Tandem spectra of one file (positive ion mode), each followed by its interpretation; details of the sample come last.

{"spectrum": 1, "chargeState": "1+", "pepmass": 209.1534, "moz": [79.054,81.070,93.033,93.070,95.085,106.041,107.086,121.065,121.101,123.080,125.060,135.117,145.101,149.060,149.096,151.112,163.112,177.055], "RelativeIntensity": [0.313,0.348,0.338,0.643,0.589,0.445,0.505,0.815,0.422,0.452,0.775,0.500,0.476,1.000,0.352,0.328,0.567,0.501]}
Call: Ion C13H21O2+, likely [M+H]+ of C13H20O2; structure open. Estimated probability 0.89. It comes off at 3.7 min.
Assigned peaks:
  79.054 C6H7+ loss of C7H14O2
  81.070 C6H9+ loss of C7H12O2
  93.033 C6H5O+ loss of C7H16O
  93.070 C7H9+ loss of C6H12O2
  95.085 C7H11+ loss of C6H10O2
  106.041 C7H6O+•
  107.086 C8H11+ loss of C5H10O2
  121.065 C8H9O+ loss of C5H12O
  123.080 C8H11O+ loss of C5H10O
  125.060 C7H9O2+ loss of C6H12
  135.117 C10H15+ loss of C3H6O2
  145.101 C11H13+ loss of C2H8O2
  149.096 C10H13O+ loss of C3H8O
  151.112 C10H15O+ loss of C3H6O
  163.112 C11H15O+ loss of C2H6O

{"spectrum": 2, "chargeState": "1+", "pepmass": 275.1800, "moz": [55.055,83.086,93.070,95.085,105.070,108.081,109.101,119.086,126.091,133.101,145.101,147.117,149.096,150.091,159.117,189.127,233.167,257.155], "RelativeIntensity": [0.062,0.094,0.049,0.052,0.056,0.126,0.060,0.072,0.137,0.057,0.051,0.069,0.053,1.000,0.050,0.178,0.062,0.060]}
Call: Small ions: 145.101 C11H13+, 126.091 C7H12NO+, 119.086 C9H11+, 109.101 C8H13+, 105.070 C8H9+, 95.085 C7H11+, 83.086 C6H11+, 55.055 C4H7+. It comes off at 3.7 min.

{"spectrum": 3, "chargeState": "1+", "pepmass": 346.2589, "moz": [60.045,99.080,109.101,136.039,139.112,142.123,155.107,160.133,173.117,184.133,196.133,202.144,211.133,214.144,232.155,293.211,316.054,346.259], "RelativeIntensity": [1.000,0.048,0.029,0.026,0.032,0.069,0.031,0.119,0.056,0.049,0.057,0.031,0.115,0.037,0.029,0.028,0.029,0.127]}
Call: Best ion formula, uncertain: C18H36NO5+. A better scan would help confirm this. Estimated probability 0.86. It comes off at 3.7 min.
Assigned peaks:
  60.045 C2H6NO+
  99.080 C6H11O+
  142.123 C8H16NO+
  160.133 C8H18NO2+ loss of C10H18O3
  173.117 C9H17O3+ loss of C9H19NO2
  184.133 C10H18NO2+ loss of C8H18O3
  346.259 C18H36NO5+ precursor

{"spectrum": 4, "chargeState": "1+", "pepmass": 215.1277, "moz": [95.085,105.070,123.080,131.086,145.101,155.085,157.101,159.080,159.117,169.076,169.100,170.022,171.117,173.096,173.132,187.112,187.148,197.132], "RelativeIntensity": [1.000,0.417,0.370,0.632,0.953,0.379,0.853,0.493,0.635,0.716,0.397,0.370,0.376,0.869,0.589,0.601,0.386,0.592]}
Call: Small ions: 123.080 C8H11O+, 95.085 C7H11+. It comes off at 3.7 min.

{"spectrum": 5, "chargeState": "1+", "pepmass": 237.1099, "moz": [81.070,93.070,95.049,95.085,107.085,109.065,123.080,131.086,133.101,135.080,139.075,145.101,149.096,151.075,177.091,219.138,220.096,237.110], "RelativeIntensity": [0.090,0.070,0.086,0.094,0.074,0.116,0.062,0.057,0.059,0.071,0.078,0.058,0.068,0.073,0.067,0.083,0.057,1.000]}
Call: Best ion formula, uncertain: C11H18NaO4+. A better scan would help confirm this. Estimated probability 0.70. It comes off at 3.7 min.
Assigned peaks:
  81.070 C6H9+ loss of C5H9NaO4
  93.070 C7H9+ loss of C4H9NaO4
  95.049 C6H7O+ loss of C5H11NaO3
  95.085 C7H11+ loss of C4H7NaO4
  107.085 C8H11+ loss of C3H7NaO4
  109.065 C7H9O+ loss of C4H9NaO3
  123.080 C8H11O+ loss of C3H7NaO3
  131.086 C10H11+ loss of CH7NaO4
  133.101 C10H13+ loss of CH5NaO4
  135.080 C9H11O+ loss of C2H7NaO3
  139.075 C8H11O2+ loss of C3H7NaO2
  145.101 C11H13+ loss of H5NaO4
  149.096 C10H13O+ loss of CH5NaO3
  151.075 C9H11O2+ loss of C2H7NaO2
  177.091 C11H13O2+ loss of H5NaO2
  237.110 C11H18NaO4+ precursor

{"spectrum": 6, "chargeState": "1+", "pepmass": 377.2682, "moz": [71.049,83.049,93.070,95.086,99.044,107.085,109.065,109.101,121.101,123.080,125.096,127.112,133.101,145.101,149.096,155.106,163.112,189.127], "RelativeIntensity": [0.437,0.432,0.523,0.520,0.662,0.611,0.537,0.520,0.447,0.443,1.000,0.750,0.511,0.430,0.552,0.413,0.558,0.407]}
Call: Composition C23H37O4+; not identified further. A better scan would help confirm this. Estimated probability 0.98. It comes off at 3.7 min.
Assigned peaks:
  71.049 C4H7O+
  83.049 C5H7O+
  93.070 C7H9+
  95.086 C7H11+
  99.044 C5H7O2+
  107.085 C8H11+
  109.065 C7H9O+
  109.101 C8H13+
  123.080 C8H11O+
  125.096 C8H13O+
  127.112 C8H15O+
  133.101 C10H13+
  145.101 C11H13+
  149.096 C10H13O+
  155.106 C9H15O2+
  163.112 C11H15O+
  189.127 C13H17O+ loss of C10H20O3

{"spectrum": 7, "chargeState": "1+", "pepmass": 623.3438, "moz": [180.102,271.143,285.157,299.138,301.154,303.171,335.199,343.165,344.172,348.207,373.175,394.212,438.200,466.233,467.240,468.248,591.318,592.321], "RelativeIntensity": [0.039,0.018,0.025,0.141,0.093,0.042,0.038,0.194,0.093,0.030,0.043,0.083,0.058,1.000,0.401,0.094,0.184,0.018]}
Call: Best ion formula, uncertain: C34H47N4O7+. Estimated probability 0.66. It comes off at 3.7 min.
Assigned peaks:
  299.138 C17H19N2O3+
  301.154 C17H21N2O3+
  303.171 C17H23N2O3+
  343.165 C19H23N2O4+
  373.175 C20H25N2O5+
  394.212 C23H28N3O3+
  466.233 C26H32N3O5+ loss of C8H15NO2
  468.248 C26H34N3O5+ loss of C8H13NO2
  591.318 C33H43N4O6+ loss of CH4O

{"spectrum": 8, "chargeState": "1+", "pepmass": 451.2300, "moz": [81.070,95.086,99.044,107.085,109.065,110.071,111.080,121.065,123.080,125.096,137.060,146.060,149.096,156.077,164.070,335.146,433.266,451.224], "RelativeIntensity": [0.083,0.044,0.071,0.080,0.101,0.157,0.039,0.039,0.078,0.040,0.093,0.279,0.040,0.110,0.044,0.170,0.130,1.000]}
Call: Small ions: 156.077 C6H10N3O2+, 149.096 C10H13O+, 125.096 C8H13O+, 123.080 C8H11O+, 121.065 C8H9O+, 111.080 C7H11O+, 110.071 C5H8N3+, 109.065 C7H9O+, 107.085 C8H11+, 99.044 C5H7O2+, 95.086 C7H11+, 81.070 C6H9+. Often a marker: 110.071 (histidine immonium); isomers are possible. It comes off at 3.7 min.

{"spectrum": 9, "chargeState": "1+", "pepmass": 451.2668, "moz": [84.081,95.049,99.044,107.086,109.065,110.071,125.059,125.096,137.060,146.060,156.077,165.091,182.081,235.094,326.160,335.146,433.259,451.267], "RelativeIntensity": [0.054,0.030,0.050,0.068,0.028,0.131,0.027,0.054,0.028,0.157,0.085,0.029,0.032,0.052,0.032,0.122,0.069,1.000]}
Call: Small ions: 156.077 C6H10N3O2+, 125.096 C8H13O+, 110.071 C5H8N3+, 109.065 C7H9O+, 107.086 C8H11+, 99.044 C5H7O2+, 95.049 C6H7O+, 84.081 C5H10N+. Often a marker: 110.071 (histidine immonium), 84.081 (lysine or pipecolate immonium); isomers are possible. Formula candidates: C21H35N6O5+ (score 0.11, explains 94%). It comes off at 3.7 min.

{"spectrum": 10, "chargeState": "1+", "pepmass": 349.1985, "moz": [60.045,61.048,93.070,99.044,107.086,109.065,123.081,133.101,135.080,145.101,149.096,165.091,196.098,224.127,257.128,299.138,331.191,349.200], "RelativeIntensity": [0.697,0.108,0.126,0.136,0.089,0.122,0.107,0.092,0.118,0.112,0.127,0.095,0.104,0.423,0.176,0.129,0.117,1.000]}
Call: Best ion formula, uncertain: C18H30NaO5+. The call may need more than this one scan. It comes off at 3.8 min.

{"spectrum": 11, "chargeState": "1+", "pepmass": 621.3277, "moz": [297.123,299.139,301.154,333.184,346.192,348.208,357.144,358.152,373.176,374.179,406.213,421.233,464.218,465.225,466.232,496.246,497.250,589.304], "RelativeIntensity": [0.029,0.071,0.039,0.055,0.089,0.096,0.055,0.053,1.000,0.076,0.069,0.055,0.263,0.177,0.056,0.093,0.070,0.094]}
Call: Best ion formula, uncertain: C34H45N4O7+. Estimated probability 0.74. It comes off at 3.8 min.
Assigned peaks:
  299.139 C17H19N2O3+
  333.184 C23H25O2+
  346.192 C22H24N3O+
  348.208 C22H26N3O+
  357.144 C19H21N2O5+
  373.176 C20H25N2O5+
  406.213 C24H28N3O3+
  421.233 C22H33N2O6+
  464.218 C26H30N3O5+ loss of C8H15NO2
  465.225 C26H31N3O5+•
  466.232 C26H32N3O5+ loss of C8H13NO2
  589.304 C33H41N4O6+ loss of CH4O

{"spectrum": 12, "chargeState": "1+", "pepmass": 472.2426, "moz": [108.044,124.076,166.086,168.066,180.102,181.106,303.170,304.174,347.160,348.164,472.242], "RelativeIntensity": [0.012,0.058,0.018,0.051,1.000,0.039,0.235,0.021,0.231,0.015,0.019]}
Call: Small ions: 168.066 C8H10NO3+, 124.076 C7H10NO+. It comes off at 3.8 min.

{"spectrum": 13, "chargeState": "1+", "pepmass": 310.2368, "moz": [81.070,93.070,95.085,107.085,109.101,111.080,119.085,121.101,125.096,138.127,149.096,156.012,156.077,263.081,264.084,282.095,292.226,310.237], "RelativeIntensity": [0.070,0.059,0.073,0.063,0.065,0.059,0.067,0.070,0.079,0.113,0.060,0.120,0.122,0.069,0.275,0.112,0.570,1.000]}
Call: Best ion formula, uncertain: C18H32NO3+. Estimated probability 0.80. It comes off at 3.8 min.
Assigned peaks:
  81.070 C6H9+
  93.070 C7H9+
  95.085 C7H11+
  107.085 C8H11+
  109.101 C8H13+
  111.080 C7H11O+ loss of C11H21NO2
  119.085 C9H11+ loss of C9H21NO3
  125.096 C8H13O+ loss of C10H19NO2
  138.127 C9H16N+ loss of C9H16O3
  149.096 C10H13O+ loss of C8H19NO2
  292.226 C18H30NO2+ loss of H2O
  310.237 C18H32NO3+ precursor

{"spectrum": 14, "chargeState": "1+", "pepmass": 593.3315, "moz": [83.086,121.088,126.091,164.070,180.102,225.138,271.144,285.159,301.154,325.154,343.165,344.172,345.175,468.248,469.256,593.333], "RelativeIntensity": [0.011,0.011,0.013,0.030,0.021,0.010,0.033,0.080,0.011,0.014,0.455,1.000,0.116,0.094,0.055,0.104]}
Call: Ion C33H45N4O6+, likely [M+H]+ of C33H44N4O6; structure open. Estimated probability 0.74. It comes off at 3.8 min.
Possible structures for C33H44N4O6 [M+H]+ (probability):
  CCC1=C(C)C(Cc2[nH]c(C=C3N=C(CC4NC(=O)C(C)C4CC)C(C)=C3CCC(=O)O)c(CCC(=O)O)c2C)NC1=O (in silico): 0.16
  something else: 0.84
Assigned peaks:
  285.159 C17H21N2O2+
  343.165 C19H23N2O4+
  344.172 C19H24N2O4+•
  468.248 C26H34N3O5+ loss of C7H11NO
  593.333 C33H45N4O6+ precursor

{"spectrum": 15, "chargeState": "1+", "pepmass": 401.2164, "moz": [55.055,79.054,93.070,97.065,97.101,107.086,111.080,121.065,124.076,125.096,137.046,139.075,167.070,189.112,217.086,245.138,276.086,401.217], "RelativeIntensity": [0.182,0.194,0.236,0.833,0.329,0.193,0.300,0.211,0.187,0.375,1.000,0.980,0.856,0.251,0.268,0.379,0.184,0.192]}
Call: Small ions: 137.046 C5H5N4O+, 125.096 C8H13O+, 124.076 C7H10NO+, 121.065 C8H9O+, 111.080 C7H11O+, 107.086 C8H11+, 97.101 C7H13+, 97.065 C6H9O+, 93.070 C7H9+, 79.054 C6H7+, 55.055 C4H7+. It comes off at 3.8 min.

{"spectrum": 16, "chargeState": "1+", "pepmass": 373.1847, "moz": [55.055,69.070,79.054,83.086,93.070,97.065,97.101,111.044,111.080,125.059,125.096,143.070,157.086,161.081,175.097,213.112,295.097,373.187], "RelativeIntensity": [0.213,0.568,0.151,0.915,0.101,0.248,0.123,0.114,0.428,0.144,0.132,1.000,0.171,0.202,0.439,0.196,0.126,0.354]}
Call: Formula candidates: C18H29O8+ (score 0.84, explains 93%). Under C18H29O8+: fragment formulas: 213.112 C11H17O4+, 175.097 C8H15O4+, 161.081 C7H13O4+, 157.086 C8H13O3+, 143.070 C7H11O3+, 125.096 C8H13O+, 125.059 C7H9O2+, 111.080 C7H11O+, 111.044 C6H7O2+, 97.101 C7H13+, 97.065 C6H9O+, 93.070 C7H9+, 83.086 C6H11+, 79.054 C6H7+, 69.070 C5H9+, 55.055 C4H7+. It comes off at 3.8 min.

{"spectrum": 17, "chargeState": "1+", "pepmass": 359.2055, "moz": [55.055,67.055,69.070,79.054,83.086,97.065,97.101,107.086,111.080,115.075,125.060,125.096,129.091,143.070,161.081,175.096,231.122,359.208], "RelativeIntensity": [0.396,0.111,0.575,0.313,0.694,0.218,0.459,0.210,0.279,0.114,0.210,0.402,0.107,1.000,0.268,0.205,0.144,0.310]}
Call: Best ion formula, uncertain: C18H31O7+. A better scan would help confirm this. Estimated probability 0.79. It comes off at 3.9 min.
Assigned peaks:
  55.055 C4H7+
  67.055 C5H7+
  69.070 C5H9+
  79.054 C6H7+
  83.086 C6H11+
  97.065 C6H9O+
  97.101 C7H13+
  107.086 C8H11+
  111.080 C7H11O+
  115.075 C6H11O2+
  125.060 C7H9O2+
  125.096 C8H13O+
  129.091 C7H13O2+
  143.070 C7H11O3+
  161.081 C7H13O4+ loss of C11H18O3
  175.096 C8H15O4+ loss of C10H16O3
  231.122 C11H19O5+ loss of C7H12O2
  359.208 C18H31O7+ precursor

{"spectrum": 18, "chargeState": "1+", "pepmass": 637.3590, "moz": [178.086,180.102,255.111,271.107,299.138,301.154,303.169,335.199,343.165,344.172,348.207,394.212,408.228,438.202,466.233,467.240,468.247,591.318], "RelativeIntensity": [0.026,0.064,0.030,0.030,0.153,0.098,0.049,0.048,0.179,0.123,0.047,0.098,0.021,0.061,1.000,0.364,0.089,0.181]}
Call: Best ion formula, uncertain: C35H49N4O7+. Estimated probability 0.69. It comes off at 3.9 min.
Assigned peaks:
  180.102 C10H14NO2+
  299.138 C17H19N2O3+
  301.154 C17H21N2O3+
  343.165 C19H23N2O4+
  344.172 C19H24N2O4+•
  348.207 C22H26N3O+
  394.212 C23H28N3O3+
  438.202 C24H28N3O5+ loss of C11H21NO2
  466.233 C26H32N3O5+ loss of C9H17NO2
  591.318 C33H43N4O6+ loss of C2H6O

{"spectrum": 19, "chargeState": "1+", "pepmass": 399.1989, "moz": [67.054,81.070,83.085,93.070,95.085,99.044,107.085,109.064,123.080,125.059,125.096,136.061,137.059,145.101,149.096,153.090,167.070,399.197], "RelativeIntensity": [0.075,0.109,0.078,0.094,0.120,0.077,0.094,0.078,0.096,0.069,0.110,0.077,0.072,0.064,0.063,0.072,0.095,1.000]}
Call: Small ions: 149.096 C10H13O+, 145.101 C11H13+, 136.061 C5H6N5+, 125.096 C8H13O+, 109.064 C7H9O+, 107.085 C8H11+, 99.044 C5H7O2+, 95.085 C7H11+, 93.070 C7H9+, 83.085 C6H11+, 81.070 C6H9+, 67.054 C5H7+. Often a marker: 136.061 (protonated adenine); isomers are possible. Formula candidates: C24H31O3S+ (score 0.11, explains 95%). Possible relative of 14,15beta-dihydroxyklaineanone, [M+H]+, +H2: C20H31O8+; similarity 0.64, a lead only. It comes off at 3.9 min.

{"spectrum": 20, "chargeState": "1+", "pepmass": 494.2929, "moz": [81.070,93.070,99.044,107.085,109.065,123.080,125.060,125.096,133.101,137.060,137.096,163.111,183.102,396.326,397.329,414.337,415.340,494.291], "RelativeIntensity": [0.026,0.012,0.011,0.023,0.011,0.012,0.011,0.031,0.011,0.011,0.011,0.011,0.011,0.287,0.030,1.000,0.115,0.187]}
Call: Ion C27H44NO5S+, likely [M+H]+ of C27H43NO5S; structure open. Estimated probability 0.80. It comes off at 3.9 min.
Assigned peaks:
  396.326 C27H42NO+ loss of H2O4S
  414.337 C27H44NO2+ loss of SO3
  494.291 C27H44NO5S+ precursor

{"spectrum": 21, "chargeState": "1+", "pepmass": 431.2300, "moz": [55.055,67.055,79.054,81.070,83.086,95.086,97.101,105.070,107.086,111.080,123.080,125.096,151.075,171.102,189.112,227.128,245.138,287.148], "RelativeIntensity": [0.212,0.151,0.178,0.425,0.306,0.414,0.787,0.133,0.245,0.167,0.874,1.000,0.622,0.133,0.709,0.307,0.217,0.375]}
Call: Small ions: 171.102 C9H15O3+, 125.096 C8H13O+, 123.080 C8H11O+, 111.080 C7H11O+, 107.086 C8H11+, 105.070 C8H9+, 97.101 C7H13+, 95.086 C7H11+, 83.086 C6H11+, 81.070 C6H9+, 79.054 C6H7+, 67.055 C5H7+, 55.055 C4H7+. Formula candidates: C25H32N2NaO3+ (score 0.17, explains 100%). It comes off at 4.0 min.

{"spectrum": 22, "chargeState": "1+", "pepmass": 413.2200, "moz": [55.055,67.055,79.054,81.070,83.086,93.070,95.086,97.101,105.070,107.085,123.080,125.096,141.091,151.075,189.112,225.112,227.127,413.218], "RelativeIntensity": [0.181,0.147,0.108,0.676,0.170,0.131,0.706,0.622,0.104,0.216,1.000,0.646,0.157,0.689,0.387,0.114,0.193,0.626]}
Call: Small ions: 141.091 C8H13O2+, 125.096 C8H13O+, 123.080 C8H11O+, 107.085 C8H11+, 105.070 C8H9+, 97.101 C7H13+, 95.086 C7H11+, 93.070 C7H9+, 83.086 C6H11+, 81.070 C6H9+, 79.054 C6H7+, 67.055 C5H7+, 55.055 C4H7+. Formula candidates: C18H39O6P2+ (score 0.22, explains 100%); C18H37O8S+ (score 0.15, explains 100%). It comes off at 4.0 min.

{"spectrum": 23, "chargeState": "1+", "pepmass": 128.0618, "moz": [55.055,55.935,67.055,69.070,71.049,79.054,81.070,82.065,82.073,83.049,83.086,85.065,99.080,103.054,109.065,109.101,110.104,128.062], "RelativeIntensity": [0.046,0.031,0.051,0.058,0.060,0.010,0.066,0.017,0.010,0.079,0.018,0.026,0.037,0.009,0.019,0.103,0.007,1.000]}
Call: Small ions: 67.055 C5H7+. It comes off at 4.0 min.

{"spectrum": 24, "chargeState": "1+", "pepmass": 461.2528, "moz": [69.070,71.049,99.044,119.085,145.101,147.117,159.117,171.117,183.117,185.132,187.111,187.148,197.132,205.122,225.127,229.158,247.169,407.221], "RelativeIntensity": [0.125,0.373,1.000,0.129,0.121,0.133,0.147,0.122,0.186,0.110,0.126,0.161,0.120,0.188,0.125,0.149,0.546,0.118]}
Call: Ion C26H37O7+, likely [M+H]+ of C26H36O7; structure open. Estimated probability 0.75. It comes off at 4.0 min.
Assigned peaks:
  69.070 C5H9+
  71.049 C4H7O+
  99.044 C5H7O2+
  119.085 C9H11+
  145.101 C11H13+
  147.117 C11H15+
  159.117 C12H15+
  171.117 C13H15+
  183.117 C14H15+
  185.132 C14H17+
  187.111 C13H15O+
  187.148 C14H19+
  197.132 C15H17+
  205.122 C13H17O2+
  225.127 C16H17O+
  229.158 C16H21O+
  247.169 C16H23O2+
  407.221 C26H31O4+ loss of 3 H2O

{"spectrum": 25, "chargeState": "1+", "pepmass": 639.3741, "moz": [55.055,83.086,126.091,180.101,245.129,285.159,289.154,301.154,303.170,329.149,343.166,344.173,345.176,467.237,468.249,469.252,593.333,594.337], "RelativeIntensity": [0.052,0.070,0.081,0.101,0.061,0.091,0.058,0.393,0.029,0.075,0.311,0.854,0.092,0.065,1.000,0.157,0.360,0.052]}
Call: Best ion formula, uncertain: C35H51N4O7+. Class: Tetrapyrroles and derivatives. Estimated probability 0.77. It comes off at 4.0 min.
Assigned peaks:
  55.055 C4H7+
  83.086 C6H11+
  126.091 C7H12NO+
  180.101 C10H14NO2+
  245.129 C14H17N2O2+
  285.159 C17H21N2O2+
  289.154 C16H21N2O3+
  301.154 C17H21N2O3+
  329.149 C18H21N2O4+
  343.166 C19H23N2O4+
  344.173 C19H24N2O4+•
  468.249 C26H34N3O5+ loss of C9H17NO2
  593.333 C33H45N4O6+ loss of C2H6O

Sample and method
Sample origin: Homo sapiens
Mass spectrometer: Q Exactive
Method: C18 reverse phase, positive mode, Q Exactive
Material: stool
Time: visit 2
Treatment: sleep restriction/sleep loss
Extract: ethanol-water (9:1)
Data set: ONR Primary - Stool
